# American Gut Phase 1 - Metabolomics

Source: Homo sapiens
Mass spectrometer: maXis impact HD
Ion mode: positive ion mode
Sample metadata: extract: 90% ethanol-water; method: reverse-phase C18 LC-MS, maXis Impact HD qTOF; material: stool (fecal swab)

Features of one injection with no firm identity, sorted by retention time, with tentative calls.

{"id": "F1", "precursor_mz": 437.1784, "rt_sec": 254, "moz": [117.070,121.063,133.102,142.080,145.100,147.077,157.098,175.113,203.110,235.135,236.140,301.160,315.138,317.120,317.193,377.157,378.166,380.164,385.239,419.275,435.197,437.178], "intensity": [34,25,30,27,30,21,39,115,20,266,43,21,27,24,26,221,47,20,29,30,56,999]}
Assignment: Precursor loses C2H4O2 to 377.157. Ion formula probably C20H30NaO9+.

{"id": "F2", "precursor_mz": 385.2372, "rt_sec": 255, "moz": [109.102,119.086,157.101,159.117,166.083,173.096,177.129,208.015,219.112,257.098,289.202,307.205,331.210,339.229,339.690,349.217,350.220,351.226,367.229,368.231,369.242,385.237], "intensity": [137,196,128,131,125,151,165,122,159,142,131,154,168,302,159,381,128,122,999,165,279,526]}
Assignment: Precursor loses 2 H2O to 349.217. Ion formula probably C24H33O4+.

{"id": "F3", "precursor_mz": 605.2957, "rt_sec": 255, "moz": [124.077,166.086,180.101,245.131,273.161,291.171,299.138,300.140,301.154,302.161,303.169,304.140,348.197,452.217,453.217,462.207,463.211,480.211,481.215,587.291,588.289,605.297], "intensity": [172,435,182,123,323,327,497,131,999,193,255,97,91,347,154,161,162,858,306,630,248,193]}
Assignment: Ion formula probably C33H41N4O7+. A better scan would help confirm this.

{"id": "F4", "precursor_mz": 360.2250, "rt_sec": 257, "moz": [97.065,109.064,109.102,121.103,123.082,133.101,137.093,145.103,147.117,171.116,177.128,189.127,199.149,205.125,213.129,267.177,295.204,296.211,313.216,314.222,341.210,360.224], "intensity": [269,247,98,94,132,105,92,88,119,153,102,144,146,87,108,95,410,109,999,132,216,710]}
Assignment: Fragments with one fitting formula: 147.117 C11H15+, 133.101 C10H13+, 109.102 C8H13+, 97.065 C6H9O+.

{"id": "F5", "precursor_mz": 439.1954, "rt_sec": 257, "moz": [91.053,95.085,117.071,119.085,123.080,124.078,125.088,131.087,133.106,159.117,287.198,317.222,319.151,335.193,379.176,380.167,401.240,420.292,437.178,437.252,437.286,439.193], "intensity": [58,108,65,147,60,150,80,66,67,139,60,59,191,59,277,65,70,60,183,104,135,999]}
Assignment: Ion formula probably C20H32NaO9+. A better scan would help confirm this.

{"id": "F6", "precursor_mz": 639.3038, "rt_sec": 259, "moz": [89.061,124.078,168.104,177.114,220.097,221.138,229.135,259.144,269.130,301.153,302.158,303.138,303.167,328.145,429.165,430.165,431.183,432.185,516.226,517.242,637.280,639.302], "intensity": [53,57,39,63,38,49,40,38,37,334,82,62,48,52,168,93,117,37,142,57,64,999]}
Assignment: Unknown.

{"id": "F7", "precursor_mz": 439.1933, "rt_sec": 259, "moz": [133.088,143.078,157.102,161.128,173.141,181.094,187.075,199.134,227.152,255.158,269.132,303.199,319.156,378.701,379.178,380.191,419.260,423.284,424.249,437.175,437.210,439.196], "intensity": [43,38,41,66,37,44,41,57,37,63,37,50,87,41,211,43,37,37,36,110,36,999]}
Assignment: Ion formula probably C20H32NaO9+. A better scan would help confirm this.

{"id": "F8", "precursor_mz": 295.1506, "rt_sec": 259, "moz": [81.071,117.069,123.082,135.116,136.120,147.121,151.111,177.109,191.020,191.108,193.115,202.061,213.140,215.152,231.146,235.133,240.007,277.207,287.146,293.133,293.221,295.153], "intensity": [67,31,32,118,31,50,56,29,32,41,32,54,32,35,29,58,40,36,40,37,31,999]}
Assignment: Ion formula probably C14H24NaO5+. A better scan would help confirm this.

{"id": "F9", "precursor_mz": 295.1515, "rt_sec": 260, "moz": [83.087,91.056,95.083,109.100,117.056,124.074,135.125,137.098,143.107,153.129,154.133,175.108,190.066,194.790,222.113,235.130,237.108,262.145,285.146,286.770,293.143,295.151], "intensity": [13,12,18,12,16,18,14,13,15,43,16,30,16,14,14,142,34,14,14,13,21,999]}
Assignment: Precursor loses C2H4O2 to 235.130. Ion formula probably C14H24NaO5+.

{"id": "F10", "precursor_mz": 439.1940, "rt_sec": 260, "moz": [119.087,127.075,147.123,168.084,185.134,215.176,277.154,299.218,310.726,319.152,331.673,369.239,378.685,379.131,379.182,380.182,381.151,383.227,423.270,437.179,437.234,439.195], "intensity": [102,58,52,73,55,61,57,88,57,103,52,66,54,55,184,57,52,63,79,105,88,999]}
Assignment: Ion formula probably C20H32NaO9+. A better scan would help confirm this.

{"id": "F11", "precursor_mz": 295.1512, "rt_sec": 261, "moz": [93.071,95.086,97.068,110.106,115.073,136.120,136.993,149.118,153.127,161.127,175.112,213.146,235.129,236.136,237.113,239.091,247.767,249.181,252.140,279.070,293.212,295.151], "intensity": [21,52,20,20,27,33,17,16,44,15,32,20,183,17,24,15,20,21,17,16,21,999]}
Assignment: Precursor loses C2H4O2 to 235.129. Ion formula probably C14H24NaO5+. A better scan would help confirm this.

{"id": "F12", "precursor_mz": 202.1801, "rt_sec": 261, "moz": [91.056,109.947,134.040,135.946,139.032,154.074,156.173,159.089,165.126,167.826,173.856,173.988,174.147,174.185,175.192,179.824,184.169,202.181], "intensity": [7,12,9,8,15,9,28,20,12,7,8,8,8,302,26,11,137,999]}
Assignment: Precursor loses H2O to 184.169, CO to 174.185. C11H24NO2+; most likely C11H23NO2 as [M+H]+. No structure assigned. A better scan would help confirm this.

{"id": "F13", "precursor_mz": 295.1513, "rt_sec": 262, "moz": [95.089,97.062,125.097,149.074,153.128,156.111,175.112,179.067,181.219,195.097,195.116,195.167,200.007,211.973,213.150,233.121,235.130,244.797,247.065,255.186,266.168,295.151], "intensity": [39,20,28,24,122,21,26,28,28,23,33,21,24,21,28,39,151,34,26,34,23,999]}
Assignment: Precursor loses C2H4O2 to 235.130. Ion formula probably C14H24NaO5+.

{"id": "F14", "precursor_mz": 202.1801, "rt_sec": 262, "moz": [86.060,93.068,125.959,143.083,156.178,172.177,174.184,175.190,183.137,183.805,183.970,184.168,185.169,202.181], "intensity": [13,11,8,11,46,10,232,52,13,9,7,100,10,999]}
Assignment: Precursor loses CO to 174.184. Ion formula C11H24NO2+; adduct and structure open. A better scan would help confirm this.

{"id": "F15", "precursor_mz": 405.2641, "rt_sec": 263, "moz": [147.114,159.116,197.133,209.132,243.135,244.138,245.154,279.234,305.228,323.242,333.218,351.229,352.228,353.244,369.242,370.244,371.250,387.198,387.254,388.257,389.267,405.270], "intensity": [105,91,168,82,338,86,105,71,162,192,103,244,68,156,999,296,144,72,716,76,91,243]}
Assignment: Precursor loses H2O to 387.254, 2 H2O to 369.242. Ion formula C24H37O5+; adduct and structure open. A better scan would help confirm this.
